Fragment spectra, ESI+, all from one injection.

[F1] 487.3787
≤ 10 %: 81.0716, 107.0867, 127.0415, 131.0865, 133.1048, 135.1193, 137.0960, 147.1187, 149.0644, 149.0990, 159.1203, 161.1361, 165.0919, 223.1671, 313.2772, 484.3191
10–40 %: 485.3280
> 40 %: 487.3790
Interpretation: Fragments with one fitting formula: 147.1187 C11H15+, 131.0865 C10H11+, 107.0867 C8H11+, 81.0716 C6H9+. Retention time: 6.5 min.

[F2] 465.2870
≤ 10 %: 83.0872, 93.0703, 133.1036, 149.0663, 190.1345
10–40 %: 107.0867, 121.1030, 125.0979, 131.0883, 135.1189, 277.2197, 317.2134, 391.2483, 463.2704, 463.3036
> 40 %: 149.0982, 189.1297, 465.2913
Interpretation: Fragments with one fitting formula: 149.0982 C10H13O+, 135.1189 C10H15+, 125.0979 C8H13O+, 121.1030 C9H13+, 107.0867 C8H11+, 93.0703 C7H9+, 83.0872 C6H11+. Retention time: 6.5 min.

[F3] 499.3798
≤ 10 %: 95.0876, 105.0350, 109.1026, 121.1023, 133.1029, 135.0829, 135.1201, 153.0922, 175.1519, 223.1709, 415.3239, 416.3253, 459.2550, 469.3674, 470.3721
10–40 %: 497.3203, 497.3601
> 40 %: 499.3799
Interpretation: Precursor loses CH2O to 469.3674. Fragments with one fitting formula: 133.1029 C10H13+, 121.1023 C9H13+, 109.1026 C8H13+. Retention time: 6.6 min.

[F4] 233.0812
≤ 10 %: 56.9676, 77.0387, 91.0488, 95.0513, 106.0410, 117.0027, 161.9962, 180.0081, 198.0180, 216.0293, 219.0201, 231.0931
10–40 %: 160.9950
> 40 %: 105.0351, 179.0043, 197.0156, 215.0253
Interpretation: Tentative composition C11H14NaO4+. Another ion of the same compound would help confirm this. Some main peaks are unassigned, so the spectrum may be mixed. Retention time: 6.7 min.

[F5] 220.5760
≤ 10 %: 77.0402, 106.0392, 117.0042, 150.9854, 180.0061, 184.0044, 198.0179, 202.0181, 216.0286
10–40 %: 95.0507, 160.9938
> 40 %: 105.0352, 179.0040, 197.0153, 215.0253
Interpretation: No confident match or formula. Retention time: 6.7 min.

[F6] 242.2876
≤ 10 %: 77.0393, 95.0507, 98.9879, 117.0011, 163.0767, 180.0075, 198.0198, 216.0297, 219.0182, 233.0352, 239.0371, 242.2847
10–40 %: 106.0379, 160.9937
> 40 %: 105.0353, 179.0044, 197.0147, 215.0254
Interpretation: Not annotated. Retention time: 6.7 min.

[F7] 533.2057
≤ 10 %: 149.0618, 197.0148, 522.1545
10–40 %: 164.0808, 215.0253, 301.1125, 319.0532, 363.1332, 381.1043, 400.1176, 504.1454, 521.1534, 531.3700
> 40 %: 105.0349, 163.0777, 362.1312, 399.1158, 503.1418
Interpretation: Tentative composition C26H26FN8O4+. This spectrum alone may not be enough to confirm it. (p = 0.52). Retention time: 6.8 min.
Structure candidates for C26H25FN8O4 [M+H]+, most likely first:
36% C#CCN(Cc1cc2c(=O)[nH]c(C)nc2cc1C)c1ccc(C(=O)NC(CCc2nn[nH]n2)C(=O)O)c(F)c1
64% something else

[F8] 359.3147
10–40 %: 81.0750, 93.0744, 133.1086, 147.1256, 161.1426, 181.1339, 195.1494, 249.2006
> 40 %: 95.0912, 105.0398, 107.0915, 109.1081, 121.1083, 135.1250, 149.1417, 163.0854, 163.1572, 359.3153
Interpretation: Ranked ion formulas (unconfirmed): C17H39N6O2+, score 0.25. Fragments with one fitting formula: 163.1572 C6H19N4O+, 149.1417 C5H17N4O+, 147.1256 C5H15N4O+. Retention time: 6.9 min.

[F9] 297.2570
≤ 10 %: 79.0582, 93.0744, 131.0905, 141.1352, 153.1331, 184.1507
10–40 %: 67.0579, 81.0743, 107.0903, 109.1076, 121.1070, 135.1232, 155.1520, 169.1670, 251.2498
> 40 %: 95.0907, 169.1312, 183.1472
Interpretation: Precursor loses CH2O2 to 251.2498. Retention time: 7.0 min.

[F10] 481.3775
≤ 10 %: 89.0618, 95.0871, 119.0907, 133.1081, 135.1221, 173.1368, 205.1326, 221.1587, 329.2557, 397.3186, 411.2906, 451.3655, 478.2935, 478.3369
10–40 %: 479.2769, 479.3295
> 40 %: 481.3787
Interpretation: Precursor loses CH2O to 451.3655. Fragments with one fitting formula: 95.0871 C7H11+. Retention time: 7.8 min.

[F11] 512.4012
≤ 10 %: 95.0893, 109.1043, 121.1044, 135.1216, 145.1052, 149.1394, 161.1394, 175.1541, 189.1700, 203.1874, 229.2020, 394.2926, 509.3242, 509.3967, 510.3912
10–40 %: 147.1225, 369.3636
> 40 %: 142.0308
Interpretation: Tentative composition C29H54NO6+. This scan alone may not settle the call. (p = 0.70). Retention time: 7.8 min.

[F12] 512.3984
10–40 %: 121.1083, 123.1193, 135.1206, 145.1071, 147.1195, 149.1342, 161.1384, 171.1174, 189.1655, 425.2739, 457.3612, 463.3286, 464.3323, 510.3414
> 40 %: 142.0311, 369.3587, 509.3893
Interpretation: Tentative composition C29H54NO6+. Retention time: 8.0 min.

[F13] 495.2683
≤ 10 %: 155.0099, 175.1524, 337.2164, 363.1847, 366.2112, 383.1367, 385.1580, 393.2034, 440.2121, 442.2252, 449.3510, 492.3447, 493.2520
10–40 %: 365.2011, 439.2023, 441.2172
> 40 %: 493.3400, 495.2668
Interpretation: Tentative composition C30H40O4P+. This scan alone may not settle the call. Retention time: 8.0 min.

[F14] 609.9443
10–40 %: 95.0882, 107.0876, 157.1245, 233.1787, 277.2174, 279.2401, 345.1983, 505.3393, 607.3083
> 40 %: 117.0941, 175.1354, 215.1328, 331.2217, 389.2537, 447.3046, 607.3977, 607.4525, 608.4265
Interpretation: Fragments with one fitting formula: 157.1245 C9H17O2+, 107.0876 C8H11+. Retention time: 8.3 min.

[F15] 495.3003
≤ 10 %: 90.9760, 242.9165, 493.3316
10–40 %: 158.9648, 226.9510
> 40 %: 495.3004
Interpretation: Tentative composition C29H45NaO3P+. Another ion of the same compound would help confirm this. Retention time: 9.3 min.

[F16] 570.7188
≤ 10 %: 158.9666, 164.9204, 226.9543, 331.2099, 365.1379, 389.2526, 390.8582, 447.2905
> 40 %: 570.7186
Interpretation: Likely inorganic or metal-containing ion. This scan alone may not settle the call. (p = 0.78). Retention time: 10.0 min.

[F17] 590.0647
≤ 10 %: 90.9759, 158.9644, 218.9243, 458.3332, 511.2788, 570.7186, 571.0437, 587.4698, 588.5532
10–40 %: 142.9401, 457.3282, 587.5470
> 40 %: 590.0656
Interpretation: Likely inorganic or metal-containing ion. This scan alone may not settle the call. (p = 0.78). Retention time: 10.2 min.

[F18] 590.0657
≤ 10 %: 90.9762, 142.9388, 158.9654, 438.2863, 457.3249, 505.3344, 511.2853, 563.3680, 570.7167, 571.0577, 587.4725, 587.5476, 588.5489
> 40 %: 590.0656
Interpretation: Likely inorganic or metal-containing ion. This scan alone may not settle the call. (p = 0.78). Retention time: 10.2 min.

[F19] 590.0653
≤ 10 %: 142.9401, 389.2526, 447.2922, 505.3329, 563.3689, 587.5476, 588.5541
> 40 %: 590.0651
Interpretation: Likely inorganic or metal-containing ion. (p = 0.80). Retention time: 10.2 min.

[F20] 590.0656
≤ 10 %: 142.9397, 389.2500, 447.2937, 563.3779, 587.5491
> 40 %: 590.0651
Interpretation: Likely inorganic or metal-containing ion. This scan alone may not settle the call. (p = 0.78). Retention time: 10.3 min.

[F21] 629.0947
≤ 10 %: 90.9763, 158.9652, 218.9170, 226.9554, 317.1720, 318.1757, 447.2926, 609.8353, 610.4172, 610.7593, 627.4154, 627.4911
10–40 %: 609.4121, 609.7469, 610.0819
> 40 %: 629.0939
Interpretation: Likely inorganic or metal-containing ion. This scan alone may not settle the call. (p = 0.78). Retention time: 10.6 min.

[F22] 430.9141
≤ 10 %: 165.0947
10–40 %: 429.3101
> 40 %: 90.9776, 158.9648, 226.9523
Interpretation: Likely inorganic or metal-containing ion. (p = 0.80). Retention time: 10.6 min.

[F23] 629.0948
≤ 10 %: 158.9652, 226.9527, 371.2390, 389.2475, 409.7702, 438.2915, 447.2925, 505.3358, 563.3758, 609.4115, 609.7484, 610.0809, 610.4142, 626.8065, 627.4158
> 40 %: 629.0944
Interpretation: Likely inorganic or metal-containing ion. This scan alone may not settle the call. (p = 0.78). Retention time: 10.6 min.

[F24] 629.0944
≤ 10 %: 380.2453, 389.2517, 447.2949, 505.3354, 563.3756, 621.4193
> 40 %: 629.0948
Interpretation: Likely inorganic or metal-containing ion. This scan alone may not settle the call. (p = 0.77). Retention time: 10.7 min.

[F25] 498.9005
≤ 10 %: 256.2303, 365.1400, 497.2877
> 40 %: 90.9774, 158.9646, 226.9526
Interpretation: Likely salt cluster ion: C7H3O10F6Na6+. (p = 0.96). Retention time: 10.8 min.

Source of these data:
Sample origin: Homo sapiens
Instrument: impact
Study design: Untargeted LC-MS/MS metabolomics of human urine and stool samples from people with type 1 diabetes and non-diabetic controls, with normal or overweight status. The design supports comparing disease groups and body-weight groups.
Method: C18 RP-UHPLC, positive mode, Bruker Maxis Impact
Material: Stool
Title: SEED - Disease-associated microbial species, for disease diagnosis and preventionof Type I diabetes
Keywords: SEED Grants, GNPS, Metabolomics, Type 1 Diabetes
